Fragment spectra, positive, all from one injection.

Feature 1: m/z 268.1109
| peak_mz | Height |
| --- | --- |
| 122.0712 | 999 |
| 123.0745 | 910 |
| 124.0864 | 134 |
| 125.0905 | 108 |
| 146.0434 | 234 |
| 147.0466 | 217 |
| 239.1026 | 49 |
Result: Fragments with one fitting formula: 124.0864 C6H10N3+, 122.0712 C6H8N3+. Elutes at 111 s.

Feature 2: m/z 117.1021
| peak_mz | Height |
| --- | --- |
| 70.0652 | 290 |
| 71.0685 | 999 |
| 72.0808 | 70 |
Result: Composition C5H13N2O+; not identified further. Some main peaks are unassigned, so the spectrum may be mixed. Elutes at 111 s.

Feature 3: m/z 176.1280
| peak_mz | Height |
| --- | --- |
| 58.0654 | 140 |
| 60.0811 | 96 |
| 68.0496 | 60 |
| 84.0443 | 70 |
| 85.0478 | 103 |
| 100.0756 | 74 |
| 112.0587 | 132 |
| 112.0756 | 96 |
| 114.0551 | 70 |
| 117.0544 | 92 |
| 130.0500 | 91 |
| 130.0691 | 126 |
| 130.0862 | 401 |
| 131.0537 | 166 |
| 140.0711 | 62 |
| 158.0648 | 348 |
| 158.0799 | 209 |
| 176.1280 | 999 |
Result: C8H18NO3+; most likely C8H17NO3 as [M+H]+. No structure assigned. Elutes at 110 s.

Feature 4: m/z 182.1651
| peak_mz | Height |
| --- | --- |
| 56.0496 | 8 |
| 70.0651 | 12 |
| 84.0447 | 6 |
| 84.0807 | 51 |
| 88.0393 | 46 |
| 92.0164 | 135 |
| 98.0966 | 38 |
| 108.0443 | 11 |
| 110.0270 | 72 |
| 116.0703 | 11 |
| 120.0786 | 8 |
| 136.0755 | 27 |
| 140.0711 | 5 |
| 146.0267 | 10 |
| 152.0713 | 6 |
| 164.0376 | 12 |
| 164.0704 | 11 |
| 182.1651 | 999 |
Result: Fragments with one fitting formula: 98.0966 C6H12N+, 84.0807 C5H10N+, 70.0651 C4H8N+, 56.0496 C3H6N+. Elutes at 108 s.

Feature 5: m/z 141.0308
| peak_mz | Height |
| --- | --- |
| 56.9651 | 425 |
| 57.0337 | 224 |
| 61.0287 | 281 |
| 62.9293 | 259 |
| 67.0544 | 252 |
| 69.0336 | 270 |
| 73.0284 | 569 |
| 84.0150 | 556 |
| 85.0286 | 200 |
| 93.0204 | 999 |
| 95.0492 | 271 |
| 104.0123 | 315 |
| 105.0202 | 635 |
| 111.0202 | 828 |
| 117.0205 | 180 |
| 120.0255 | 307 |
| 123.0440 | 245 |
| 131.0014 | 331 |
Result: Neutral losses: CH2O to 111.0202. Fragments with one fitting formula: 85.0286 C4H5O2+, 73.0284 C3H5O2+, 69.0336 C4H5O+, 61.0287 C2H5O2+, 57.0337 C3H5O+. Elutes at 109 s.

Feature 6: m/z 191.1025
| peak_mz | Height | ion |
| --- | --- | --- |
| 74.0600 | 106 | C3H8NO+ |
| 102.0549 | 125 | C4H8NO2+ |
| 120.0655 | 999 | C4H10NO3+ |
| 130.0500 | 183 | C5H8NO3+ |
| 146.9939 | 69 |  |
| 149.0120 | 140 |  |
| 162.9892 | 304 |  |
| 167.0226 | 70 |  |
| 173.0422 | 61 |  |
| 173.0907 | 140 |  |
Result: C7H15N2O4+; most likely C7H14N2O4 as [M+H]+. No structure assigned. A better scan would help confirm this. Confidence 0.81. Elutes at 107 s.
Possible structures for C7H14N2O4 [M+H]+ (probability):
- 2-amino-5-(1-hydroxyethylamino)-5-oxopentanoic acid, CC(O)NC(=O)CCC(N)C(=O)O 0.06
- n5-(2-hydroxyethyl)-l-glutamine, NC(CCC(=O)NCCO)C(=O)O 0.04
- alanyl-threonine, CC(N)C(=O)NC(C(=O)O)C(C)O 0.03
- not listed 0.87

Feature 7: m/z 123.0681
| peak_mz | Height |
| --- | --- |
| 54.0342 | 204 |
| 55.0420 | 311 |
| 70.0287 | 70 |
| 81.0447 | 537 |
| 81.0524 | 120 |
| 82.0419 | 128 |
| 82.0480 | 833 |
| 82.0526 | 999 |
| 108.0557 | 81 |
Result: Fragments with one fitting formula: 108.0557 C5H6N3+, 81.0447 C4H5N2+, 70.0287 C3H4NO+, 54.0342 C3H4N+. Elutes at 111 s.

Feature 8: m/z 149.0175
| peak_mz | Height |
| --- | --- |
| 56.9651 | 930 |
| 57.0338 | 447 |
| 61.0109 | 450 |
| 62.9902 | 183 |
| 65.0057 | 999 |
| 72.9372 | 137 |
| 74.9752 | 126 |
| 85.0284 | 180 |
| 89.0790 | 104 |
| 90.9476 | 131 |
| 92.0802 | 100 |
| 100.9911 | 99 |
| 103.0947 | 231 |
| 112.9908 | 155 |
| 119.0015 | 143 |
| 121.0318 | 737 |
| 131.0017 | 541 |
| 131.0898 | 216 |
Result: Not annotated. Elutes at 107 s.

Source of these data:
Organism or sample type: Homo sapiens
Preparation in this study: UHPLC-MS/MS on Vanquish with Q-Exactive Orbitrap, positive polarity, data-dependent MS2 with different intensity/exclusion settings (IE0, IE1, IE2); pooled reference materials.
Treatment: omnivore diet
Method: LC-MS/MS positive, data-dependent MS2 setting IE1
Extract: lyophilized
Material: stool
Title: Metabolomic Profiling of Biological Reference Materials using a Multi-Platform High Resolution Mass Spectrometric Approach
